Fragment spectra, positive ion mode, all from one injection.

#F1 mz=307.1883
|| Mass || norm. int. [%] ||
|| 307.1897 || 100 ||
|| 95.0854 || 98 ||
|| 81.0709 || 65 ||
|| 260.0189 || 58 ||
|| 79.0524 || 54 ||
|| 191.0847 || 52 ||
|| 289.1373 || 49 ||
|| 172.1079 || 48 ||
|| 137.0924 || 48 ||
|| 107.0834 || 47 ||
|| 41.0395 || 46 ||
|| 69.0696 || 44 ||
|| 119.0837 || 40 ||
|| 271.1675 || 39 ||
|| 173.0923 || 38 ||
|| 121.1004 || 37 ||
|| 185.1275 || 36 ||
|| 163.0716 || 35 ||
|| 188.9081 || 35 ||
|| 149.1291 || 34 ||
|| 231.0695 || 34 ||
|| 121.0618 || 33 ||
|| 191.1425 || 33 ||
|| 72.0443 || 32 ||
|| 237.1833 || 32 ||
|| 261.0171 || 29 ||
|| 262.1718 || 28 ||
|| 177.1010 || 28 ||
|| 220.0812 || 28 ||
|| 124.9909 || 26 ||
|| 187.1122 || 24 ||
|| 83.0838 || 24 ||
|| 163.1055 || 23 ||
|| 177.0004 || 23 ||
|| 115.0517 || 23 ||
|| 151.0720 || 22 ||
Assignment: Precursor loses 2 H2O to 271.1675. Fragments with one fitting formula: 173.0923 C7H13N2O3+, 172.1079 C7H14N3O2+, 95.0854 C7H11+, 72.0443 C3H6NO+, 69.0696 C5H9+.

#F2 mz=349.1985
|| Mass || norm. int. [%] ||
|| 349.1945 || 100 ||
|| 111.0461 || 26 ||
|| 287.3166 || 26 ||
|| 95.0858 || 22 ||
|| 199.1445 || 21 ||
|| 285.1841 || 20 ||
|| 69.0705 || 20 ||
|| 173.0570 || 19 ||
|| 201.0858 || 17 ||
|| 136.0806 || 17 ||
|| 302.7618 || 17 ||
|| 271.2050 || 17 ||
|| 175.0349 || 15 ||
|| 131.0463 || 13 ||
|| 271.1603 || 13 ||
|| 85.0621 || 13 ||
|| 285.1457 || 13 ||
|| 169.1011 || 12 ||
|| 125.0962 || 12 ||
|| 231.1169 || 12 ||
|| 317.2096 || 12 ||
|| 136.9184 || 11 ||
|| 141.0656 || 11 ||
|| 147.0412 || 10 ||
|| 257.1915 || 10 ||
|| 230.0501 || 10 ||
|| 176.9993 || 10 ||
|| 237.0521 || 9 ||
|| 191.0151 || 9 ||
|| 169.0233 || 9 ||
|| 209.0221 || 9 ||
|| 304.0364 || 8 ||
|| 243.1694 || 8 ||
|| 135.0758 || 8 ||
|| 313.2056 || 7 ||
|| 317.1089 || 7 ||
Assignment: Fragments with one fitting formula: 169.1011 C13H13+, 141.0656 C6H9N2O2+, 125.0962 C8H13O+, 95.0858 C7H11+.

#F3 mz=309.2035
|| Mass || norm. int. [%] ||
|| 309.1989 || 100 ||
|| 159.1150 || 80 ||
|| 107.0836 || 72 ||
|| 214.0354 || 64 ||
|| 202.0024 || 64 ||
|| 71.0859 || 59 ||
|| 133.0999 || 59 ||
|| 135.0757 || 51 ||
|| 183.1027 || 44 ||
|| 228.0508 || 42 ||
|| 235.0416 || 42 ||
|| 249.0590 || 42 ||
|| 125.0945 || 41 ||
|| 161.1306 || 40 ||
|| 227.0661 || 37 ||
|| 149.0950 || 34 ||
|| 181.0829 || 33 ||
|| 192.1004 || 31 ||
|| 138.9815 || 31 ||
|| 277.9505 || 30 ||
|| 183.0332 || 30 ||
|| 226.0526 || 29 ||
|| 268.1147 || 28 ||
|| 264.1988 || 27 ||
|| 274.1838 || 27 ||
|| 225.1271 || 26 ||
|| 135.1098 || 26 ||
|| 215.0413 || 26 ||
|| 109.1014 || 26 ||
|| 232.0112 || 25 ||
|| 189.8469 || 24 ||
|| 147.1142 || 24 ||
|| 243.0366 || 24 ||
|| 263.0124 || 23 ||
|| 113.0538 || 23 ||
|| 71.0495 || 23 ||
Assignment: Fragments with one fitting formula: 109.1014 C8H13+, 71.0495 C4H7O+.

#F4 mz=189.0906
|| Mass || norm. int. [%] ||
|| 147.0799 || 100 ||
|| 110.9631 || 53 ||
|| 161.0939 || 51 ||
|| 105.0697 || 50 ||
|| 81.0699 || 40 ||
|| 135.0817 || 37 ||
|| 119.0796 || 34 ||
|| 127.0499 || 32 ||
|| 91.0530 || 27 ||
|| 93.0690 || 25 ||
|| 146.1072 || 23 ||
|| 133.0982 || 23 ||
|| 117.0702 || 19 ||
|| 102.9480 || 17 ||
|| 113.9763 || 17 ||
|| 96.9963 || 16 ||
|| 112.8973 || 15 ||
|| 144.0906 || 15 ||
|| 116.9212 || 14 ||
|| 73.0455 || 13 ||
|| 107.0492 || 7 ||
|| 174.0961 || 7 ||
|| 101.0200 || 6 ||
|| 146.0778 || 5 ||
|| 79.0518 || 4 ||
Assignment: Precursor loses C2H2O to 147.0799. Fragments with one fitting formula: 147.0799 C10H11O+, 117.0702 C9H9+, 107.0492 C7H7O+, 105.0697 C8H9+, 81.0699 C6H9+.

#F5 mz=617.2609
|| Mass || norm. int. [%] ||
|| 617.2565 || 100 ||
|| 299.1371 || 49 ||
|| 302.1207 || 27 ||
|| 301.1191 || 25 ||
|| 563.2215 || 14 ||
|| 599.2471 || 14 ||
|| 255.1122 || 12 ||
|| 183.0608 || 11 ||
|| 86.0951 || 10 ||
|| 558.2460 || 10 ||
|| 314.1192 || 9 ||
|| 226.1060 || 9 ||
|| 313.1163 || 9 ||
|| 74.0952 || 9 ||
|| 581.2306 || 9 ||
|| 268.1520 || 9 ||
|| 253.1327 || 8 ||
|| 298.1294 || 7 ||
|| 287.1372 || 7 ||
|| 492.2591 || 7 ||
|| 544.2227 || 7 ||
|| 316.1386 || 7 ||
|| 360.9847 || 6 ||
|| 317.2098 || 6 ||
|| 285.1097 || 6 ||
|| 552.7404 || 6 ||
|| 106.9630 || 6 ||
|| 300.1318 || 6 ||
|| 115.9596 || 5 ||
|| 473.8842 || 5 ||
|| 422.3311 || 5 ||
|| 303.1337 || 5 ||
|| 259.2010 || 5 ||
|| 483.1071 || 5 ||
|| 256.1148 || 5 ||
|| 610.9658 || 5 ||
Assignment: Ion C33H37N4O8+, likely [M+H]+ of C33H36N4O8; structure open.

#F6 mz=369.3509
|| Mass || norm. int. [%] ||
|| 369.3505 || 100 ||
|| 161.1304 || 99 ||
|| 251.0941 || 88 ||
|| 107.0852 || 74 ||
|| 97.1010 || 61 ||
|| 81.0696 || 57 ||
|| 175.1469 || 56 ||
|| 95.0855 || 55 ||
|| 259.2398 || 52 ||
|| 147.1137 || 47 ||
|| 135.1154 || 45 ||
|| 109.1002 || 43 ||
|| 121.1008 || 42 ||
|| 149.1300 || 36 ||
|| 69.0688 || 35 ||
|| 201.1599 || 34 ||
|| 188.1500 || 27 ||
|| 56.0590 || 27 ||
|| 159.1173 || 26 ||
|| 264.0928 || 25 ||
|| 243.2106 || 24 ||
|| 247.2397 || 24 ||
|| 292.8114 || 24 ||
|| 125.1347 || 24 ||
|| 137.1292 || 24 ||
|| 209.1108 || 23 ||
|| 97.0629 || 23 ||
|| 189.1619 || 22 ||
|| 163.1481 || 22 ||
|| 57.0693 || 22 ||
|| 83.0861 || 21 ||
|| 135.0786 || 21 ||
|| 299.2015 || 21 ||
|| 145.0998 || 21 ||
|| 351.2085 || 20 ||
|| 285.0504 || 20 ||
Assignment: Tentative composition C27H45+. A better scan would help confirm this.

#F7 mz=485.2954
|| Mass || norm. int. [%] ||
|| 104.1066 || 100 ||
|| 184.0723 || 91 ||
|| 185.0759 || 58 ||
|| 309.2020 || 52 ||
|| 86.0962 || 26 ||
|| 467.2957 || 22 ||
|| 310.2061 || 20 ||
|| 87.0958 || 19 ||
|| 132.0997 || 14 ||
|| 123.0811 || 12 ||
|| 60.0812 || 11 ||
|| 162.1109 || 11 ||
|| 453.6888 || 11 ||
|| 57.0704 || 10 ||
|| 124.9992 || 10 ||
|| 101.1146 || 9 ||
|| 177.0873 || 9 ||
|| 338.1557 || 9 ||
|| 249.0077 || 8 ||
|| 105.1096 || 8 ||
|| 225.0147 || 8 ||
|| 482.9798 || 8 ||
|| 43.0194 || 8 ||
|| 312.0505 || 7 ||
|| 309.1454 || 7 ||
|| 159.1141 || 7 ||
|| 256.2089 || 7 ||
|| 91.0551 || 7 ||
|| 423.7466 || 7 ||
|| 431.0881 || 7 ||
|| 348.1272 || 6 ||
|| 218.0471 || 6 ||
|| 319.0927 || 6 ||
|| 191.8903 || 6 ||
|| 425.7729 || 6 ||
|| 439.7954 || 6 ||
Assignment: Fragments with one fitting formula: 104.1066 C5H14NO+, 86.0962 C5H12N+. Often a marker: 104.1066 (choline); isomers are possible.

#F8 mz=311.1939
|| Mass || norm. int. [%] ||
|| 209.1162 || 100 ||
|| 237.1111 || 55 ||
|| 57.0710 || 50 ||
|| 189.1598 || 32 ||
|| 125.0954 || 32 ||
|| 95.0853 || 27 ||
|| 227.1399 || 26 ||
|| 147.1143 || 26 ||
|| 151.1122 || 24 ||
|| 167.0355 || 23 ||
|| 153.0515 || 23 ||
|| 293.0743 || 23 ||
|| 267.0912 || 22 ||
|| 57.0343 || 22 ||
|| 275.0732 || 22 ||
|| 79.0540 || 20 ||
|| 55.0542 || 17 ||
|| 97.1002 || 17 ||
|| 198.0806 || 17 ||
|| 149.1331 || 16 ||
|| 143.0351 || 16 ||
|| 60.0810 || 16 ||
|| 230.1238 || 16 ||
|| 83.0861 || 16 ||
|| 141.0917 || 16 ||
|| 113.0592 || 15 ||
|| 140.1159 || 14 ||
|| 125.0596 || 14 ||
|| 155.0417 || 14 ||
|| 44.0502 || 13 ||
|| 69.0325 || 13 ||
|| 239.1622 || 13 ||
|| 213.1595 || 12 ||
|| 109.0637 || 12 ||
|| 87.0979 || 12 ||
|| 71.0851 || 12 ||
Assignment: Fragments with one fitting formula: 113.0592 C6H9O2+, 95.0853 C7H11+, 79.0540 C6H7+, 71.0851 C5H11+, 60.0810 C3H10N+, 55.0542 C4H7+.

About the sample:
Organism: Homo sapiens
Mass spectrometer: 6545 Q-TOF LC/MS
Study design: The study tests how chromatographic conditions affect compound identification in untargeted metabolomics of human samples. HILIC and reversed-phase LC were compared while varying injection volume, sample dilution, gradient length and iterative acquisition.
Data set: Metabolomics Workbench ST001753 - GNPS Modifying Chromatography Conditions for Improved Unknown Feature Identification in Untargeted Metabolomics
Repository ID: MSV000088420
